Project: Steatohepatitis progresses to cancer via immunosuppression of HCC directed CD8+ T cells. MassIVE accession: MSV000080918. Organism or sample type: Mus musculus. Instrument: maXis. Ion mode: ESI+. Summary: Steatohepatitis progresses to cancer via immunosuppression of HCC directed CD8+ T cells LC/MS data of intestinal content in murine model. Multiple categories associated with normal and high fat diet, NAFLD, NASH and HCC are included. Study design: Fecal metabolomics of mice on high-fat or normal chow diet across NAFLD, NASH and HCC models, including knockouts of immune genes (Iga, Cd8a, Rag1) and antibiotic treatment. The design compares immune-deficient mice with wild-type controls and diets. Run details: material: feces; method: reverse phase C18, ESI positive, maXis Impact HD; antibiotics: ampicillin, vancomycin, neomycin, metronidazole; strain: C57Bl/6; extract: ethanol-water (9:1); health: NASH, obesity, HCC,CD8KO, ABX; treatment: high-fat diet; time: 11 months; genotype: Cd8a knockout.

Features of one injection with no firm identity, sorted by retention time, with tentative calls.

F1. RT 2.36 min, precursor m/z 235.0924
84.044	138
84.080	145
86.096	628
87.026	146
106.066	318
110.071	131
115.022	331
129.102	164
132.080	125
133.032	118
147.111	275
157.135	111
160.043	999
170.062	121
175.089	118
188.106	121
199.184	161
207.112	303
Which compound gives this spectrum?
Low-mass fragments fit 147.111 C6H15N2O2+, 106.066 C7H8N+, 84.080 C5H10N+. No formula scored well. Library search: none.

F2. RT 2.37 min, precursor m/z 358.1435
86.096	190	C5H12N+
102.054	45	C4H8NO2+
116.070	999	C5H10NO2+
117.075	60
118.087	48	C5H12NO2+
167.082	425	C8H11N2O2+
183.114	57	C9H15N2O2+
197.128	43	C10H17N2O2+
201.124	55	C9H17N2O3+
215.087	88
215.140	125	C10H19N2O3+
228.135	41	C10H18N3O3+
229.119	220	C10H17N2O4+
242.151	47	C11H20N3O3+
243.082	60
243.134	284	C11H19N2O4+
247.130	44	C10H19N2O5+
358.145	77	precursor
Best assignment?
C15H24N3O5S+; most likely C15H23N3O5S as [M+H]+. No structure assigned.
Possible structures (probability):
  CSCCC(NC(=O)C1CCC(=O)N1)C(=O)N1CCCC1C(=O)O as [M+H]+ (in silico) 21%
  Glu-Met-Pro, CSCCC(NC(=O)C(N)CCC(=O)O)C(=O)N1CCCC1C(=O)O as [M+H-H2O]+ 5%
  none of these 74%

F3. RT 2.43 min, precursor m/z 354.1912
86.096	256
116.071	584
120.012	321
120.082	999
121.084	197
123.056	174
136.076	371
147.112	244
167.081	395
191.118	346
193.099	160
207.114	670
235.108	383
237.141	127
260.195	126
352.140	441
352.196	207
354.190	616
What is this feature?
Low-mass fragments fit 116.071 C5H10NO2+, 86.096 C5H12N+. No formula scored well. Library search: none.

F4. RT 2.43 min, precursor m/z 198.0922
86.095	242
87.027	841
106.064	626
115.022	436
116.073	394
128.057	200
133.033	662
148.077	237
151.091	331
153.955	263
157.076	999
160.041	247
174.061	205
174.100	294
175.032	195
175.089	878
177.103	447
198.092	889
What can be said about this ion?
Low-mass fragments fit 86.095 C5H12N+. No formula scored well. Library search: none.

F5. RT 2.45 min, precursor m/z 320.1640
86.096	590	C5H12N+
104.054	585	C4H10NS+
106.064	511	C7H8N+
114.055	685	C5H8NO2+
116.070	376	C5H10NO2+
120.080	999	C8H10N+
129.105	411
160.044	746	C6H10NO2S+
161.092	424	C6H13N2O3+
163.108	588	C6H15N2O3+
175.120	273
177.103	608	C10H13N2O+
189.070	552	C7H13N2O2S+
201.119	401
205.098	646
229.121	404	C10H17N2O4+
318.183	296
320.164	649	precursor
Which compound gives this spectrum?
Best ion formula, uncertain: C13H26N3O4S+. This spectrum alone may not be enough to confirm it.
Possible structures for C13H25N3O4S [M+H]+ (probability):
  Met-Leu-Gly, CSCCC(N)C(=O)NC(CC(C)C)C(=O)NCC(=O)O 6%
  Met-Ile-Gly, CCC(C)C(NC(=O)C(N)CCSC)C(=O)NCC(=O)O 4%
  none of these 90%

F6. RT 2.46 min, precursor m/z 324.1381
86.096	434	C5H12N+
106.065	304	C7H8N+
114.041	135
116.071	236	C5H10NO2+
120.081	894	C8H10N+
129.103	167	C6H13N2O+
147.112	136	C6H15N2O2+
160.045	434
161.092	175	C6H13N2O3+
163.108	230	C6H15N2O3+
175.087	155	C10H11N2O+
177.104	298	C7H17N2OS+
201.124	206	C9H17N2O3+
211.146	225	C11H19N2O2+
261.108	174	C14H17N2OS+
307.112	142	C15H19N2O3S+
322.181	212
324.138	999	precursor
Identity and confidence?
Tentatively CC1(C)SC(CNC(=O)C(N)c2ccccc2)NC1C(=O)O (C15H21N3O3S, [M+H]+). Class: Carboxylic acids and derivatives.
Possible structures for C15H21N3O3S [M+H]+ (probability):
  CC1(C)SC(CNC(=O)C(N)c2ccccc2)NC1C(=O)O 52%
  none of these 48%

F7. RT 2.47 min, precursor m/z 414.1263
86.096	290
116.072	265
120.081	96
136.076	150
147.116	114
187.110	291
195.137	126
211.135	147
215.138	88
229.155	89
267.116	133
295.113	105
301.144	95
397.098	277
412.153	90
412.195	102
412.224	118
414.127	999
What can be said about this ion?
Mass differences fit NH3 to 397.098. Low-mass fragments fit 120.081 C8H10N+, 116.072 C5H10NO2+, 86.096 C5H12N+. Tentative formulas, best first: C18H21N3NaO7+ (83% of fragment height). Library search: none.

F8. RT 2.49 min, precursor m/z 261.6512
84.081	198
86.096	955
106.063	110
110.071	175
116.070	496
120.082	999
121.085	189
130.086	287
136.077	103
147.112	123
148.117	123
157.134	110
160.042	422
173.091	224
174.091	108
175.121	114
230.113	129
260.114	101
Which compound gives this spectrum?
No formula scored well. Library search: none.

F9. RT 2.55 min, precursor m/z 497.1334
76.021	89	C2H6NS+
130.050	310	C5H8NO3+
148.040	229	C8H6NO2+
162.023	38
172.061	148	C7H10NO4+
179.049	153
189.033	247
247.075	137
275.069	683
276.074	61
277.070	38
282.091	80
350.102	999
351.105	117
352.102	43
422.102	179	C18H20N3O7S+
453.143	92	C19H25N4O7S+
497.136	44	precursor
Identity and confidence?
C20H25N4O9S+; most likely C20H24N4O9S as [M+H]+. No structure assigned.

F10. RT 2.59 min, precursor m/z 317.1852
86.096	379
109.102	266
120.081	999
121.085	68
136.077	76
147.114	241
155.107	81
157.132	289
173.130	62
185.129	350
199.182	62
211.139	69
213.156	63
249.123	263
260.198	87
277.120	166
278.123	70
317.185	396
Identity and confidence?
Mass differences fit C5H8 to 249.123. Low-mass fragments fit 120.081 C8H10N+, 109.102 C8H13+, 86.096 C5H12N+. Tentative formulas, best first: C18H25N2O3+ (81% of fragment height). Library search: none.

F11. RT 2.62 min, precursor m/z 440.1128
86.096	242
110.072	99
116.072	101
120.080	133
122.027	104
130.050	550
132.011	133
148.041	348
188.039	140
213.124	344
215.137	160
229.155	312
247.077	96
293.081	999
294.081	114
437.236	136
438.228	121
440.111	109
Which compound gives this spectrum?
Low-mass fragments fit 116.072 C5H10NO2+, 86.096 C5H12N+. Tentative formulas, best first: C18H22N3O8S+ (92% of fragment height). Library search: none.

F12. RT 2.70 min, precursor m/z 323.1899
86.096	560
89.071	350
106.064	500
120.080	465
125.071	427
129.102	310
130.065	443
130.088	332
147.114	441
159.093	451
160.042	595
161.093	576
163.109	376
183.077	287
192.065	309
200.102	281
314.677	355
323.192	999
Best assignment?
Low-mass fragments fit 130.065 C9H8N+, 89.071 C3H9N2O+, 86.096 C5H12N+. No formula scored well. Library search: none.

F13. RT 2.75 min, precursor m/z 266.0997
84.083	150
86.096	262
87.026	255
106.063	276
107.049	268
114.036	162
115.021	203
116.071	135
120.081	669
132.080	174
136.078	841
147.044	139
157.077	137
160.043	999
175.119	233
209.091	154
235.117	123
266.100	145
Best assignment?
Best ion formula, uncertain: C11H17NNaO5+. This ion alone may not settle the call. Some main peaks are unassigned, so the spectrum may be mixed.

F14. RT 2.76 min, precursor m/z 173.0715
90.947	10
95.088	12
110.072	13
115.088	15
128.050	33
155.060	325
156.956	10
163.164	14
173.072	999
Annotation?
Mass differences fit H2O to 155.060, CH3NO to 128.050. Tentative formulas, best first: C10H9N2O+ (38% of fragment height); C8H14O2P+ (35% of fragment height). Top candidate: [M+H]+ of C10H8N2O. Assuming C10H9N2O+: peaks explained: 155.060 C10H7N2+, 128.050 C9H6N+. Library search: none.

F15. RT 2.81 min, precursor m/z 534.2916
86.096	61	C5H12N+
116.071	44	C5H10NO2+
120.081	40	C8H10N+
181.095	49
183.116	33
211.108	32
213.124	999	C10H17N2O3+
214.129	59
215.137	67
314.172	33
324.134	36
326.208	123
419.231	45
487.197	54
531.255	40
531.321	35
532.289	34
534.290	360	precursor
What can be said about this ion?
C26H40N5O7+; most likely C26H39N5O7 as [M+H]+. No structure assigned. Class: Polypeptides.

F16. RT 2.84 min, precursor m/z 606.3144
120.080	70	C8H10N+
136.076	216	C8H10NO+
181.133	66	C10H17N2O+
199.145	59	C10H19N2O2+
213.125	408	C10H17N2O3+
215.140	999	C10H19N2O3+
216.142	130
233.129	49	C13H17N2O2+
265.120	143
293.116	250
298.216	52	C20H28NO+
314.207	80	C15H28N3O4+
369.290	63	C24H37N2O+
392.180	75
393.252	54
397.280	66
493.232	59
606.315	640	precursor
Which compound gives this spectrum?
C29H44N5O9+; most likely C29H43N5O9 as [M+H]+. No structure assigned.

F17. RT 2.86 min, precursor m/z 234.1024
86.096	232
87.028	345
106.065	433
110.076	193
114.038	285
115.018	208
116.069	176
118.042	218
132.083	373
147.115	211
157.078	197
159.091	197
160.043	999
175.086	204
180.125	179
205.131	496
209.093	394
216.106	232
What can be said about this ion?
Low-mass fragments fit 86.096 C5H12N+. No formula scored well. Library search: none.

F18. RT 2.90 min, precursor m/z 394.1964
86.096	727	C5H12N+
116.070	214	C5H10NO2+
120.082	889	C8H10N+
136.078	386
159.091	168	C10H11N2+
160.042	187
166.087	699	C9H12NO2+
175.085	195	C10H11N2O+
201.124	393	C9H17N2O3+
221.129	257	C12H17N2O2+
229.118	999	C10H17N2O4+
235.106	232	C12H15N2O3+
263.136	201
281.115	443
350.149	218
376.184	244	C19H26N3O5+
392.214	325
394.196	767	precursor
Best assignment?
C19H28N3O6+; most likely C19H27N3O6 as [M+H]+. No structure assigned.
Possible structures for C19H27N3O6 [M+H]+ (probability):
  Ile-Asp-Phe, CCC(C)C(N)C(=O)NC(CC(=O)O)C(=O)NC(Cc1ccccc1)C(=O)O 6%
  Leu-Asp-Phe, CC(C)CC(N)C(=O)NC(CC(=O)O)C(=O)NC(Cc1ccccc1)C(=O)O 6%
  none of these 88%

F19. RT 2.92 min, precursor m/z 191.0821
85.038	43	C3H5N2O+
86.095	26
106.066	48	C7H8N+
113.034	144	C4H5N2O2+
117.059	34
118.068	23
120.080	29	C8H10N+
131.050	27	C9H7O+
132.114	47
146.060	114	C9H8NO+
147.066	23
149.070	88	C8H9N2O+
163.089	60
166.101	26
168.963	25
173.089	27
174.053	31	C10H8NO2+
191.081	999	precursor
Identity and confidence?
C10H11N2O2+; most likely C10H10N2O2 as [M+H]+. No structure assigned.
Possible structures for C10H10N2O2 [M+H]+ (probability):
  3-pyridin-3-ylpiperidine-2,6-dione, O=C1CCC(c2cccnc2)C(=O)N1 10%
  none of these 90%

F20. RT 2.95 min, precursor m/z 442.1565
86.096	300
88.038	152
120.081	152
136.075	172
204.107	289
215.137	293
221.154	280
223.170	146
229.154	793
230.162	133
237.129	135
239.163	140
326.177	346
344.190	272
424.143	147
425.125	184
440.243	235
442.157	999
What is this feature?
Mass differences fit H2O to 424.143. Tentative formulas, best first: C21H29KN3O3S+ (95% of fragment height). Top candidate: [M+K]+ of C21H29N3O3S. Assuming C21H29KN3O3S+: main product ions: 425.125 C21H26KN2O3S+, 424.143 C21H27KN3O2S+, 239.163 C14H23O3+, 229.154 C11H21N2O3+, 223.170 C14H23O2+, 221.154 C14H21O2+, 215.137 C10H19N2O3+, 204.107 C9H18NO2S+, 136.075 C8H10NO+, 120.081 C8H10N+, 88.038 C3H6NO2+, 86.096 C5H12N+. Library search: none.

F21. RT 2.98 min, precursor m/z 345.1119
86.097	261	C5H12N+
116.071	69	C5H10NO2+
132.102	65	C6H14NO2+
160.045	67
185.165	237
199.182	172
213.160	391	C11H21N2O2+
214.165	69
215.142	79
224.073	102	C11H14NO2S+
227.175	250
229.028	70	C8H9N2O4S+
243.080	199	C10H15N2O3S+
285.091	267	C12H17N2O4S+
286.098	65
327.107	66
343.238	56
345.112	999	precursor
What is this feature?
Best ion formula, uncertain: C14H21N2O6S+.

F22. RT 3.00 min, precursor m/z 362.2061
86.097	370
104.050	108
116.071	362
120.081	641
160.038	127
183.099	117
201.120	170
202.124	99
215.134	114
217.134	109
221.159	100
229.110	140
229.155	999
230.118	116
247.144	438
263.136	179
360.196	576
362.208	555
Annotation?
Low-mass fragments fit 116.071 C5H10NO2+, 86.097 C5H12N+. No formula scored well. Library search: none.

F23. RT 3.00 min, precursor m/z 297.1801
84.080	182	C5H10N+
86.097	128	C5H12N+
88.039	139	C3H6NO2+
110.070	184
120.080	198	C8H10N+
126.026	96
154.123	435	C9H16NO+
155.116	109	C8H15N2O+
160.040	132	C9H6NO2+
177.113	120
182.118	999	C10H16NO2+
183.119	199
225.123	248	C11H17N2O3+
243.108	113
271.131	150
278.142	102
292.188	120
297.180	252	precursor
Identity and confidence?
C15H25N2O4+; most likely C15H24N2O4 as [M+H]+. No structure assigned. This scan alone may not settle the call.

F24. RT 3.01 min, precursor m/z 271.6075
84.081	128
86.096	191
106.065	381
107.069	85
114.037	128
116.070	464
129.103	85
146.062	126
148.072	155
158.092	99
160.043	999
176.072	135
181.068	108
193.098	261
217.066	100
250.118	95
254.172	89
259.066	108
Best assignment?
No formula scored well. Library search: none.

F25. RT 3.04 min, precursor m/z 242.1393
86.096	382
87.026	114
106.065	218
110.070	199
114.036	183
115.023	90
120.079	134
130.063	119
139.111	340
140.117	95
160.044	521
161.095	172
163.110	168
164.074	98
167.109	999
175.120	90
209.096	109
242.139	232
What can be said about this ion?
Best ion formula, uncertain: C12H20NO4+. This ion alone may not settle the call. Some main peaks are unassigned, so the spectrum may be mixed.
